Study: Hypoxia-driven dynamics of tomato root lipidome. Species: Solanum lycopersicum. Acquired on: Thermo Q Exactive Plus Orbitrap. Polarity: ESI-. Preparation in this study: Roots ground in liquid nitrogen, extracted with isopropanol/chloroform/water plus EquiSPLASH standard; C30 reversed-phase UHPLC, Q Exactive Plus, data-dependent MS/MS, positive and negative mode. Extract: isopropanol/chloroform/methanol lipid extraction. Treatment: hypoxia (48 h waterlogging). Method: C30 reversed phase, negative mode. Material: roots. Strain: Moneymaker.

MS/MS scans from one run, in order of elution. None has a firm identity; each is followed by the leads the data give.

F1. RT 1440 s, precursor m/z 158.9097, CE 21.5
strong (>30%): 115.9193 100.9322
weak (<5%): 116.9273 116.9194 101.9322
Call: Reads as inorganic or metal-containing ion. Confidence 0.80. The spectrum may be mixed.

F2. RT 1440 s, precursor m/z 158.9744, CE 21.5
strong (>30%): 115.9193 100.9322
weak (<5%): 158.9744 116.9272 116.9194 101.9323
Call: Reads as inorganic or metal-containing ion. Confidence 0.80.

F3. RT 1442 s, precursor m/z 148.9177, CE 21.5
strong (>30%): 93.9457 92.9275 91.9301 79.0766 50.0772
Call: Reads as inorganic or metal-containing ion. Confidence 0.65.

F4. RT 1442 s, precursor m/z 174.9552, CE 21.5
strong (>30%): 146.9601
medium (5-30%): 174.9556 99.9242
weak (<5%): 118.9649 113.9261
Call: Reads as inorganic or metal-containing ion. Confidence 0.80.

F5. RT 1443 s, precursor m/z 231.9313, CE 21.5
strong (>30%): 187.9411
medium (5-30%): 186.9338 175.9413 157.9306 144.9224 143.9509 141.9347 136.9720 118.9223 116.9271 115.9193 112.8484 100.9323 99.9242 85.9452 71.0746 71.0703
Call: Reads as inorganic or metal-containing ion. Confidence 0.80.

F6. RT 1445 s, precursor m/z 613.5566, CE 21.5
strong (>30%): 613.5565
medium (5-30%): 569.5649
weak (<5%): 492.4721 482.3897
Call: Mass differences fit CO2 to 569.5649. Tentative composition C41H73O3-. Confidence 0.68.

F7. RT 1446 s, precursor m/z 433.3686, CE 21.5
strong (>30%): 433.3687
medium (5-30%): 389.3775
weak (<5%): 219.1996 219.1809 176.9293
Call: Mass differences fit CO2 to 389.3775. Composition C28H49O3-; not identified further. A better scan would help confirm this.

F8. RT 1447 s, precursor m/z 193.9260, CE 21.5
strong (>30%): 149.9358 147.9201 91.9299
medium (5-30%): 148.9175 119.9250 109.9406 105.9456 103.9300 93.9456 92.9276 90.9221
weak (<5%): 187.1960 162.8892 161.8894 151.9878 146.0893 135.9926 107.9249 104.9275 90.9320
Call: Reads as inorganic or metal-containing ion. Confidence 0.80.
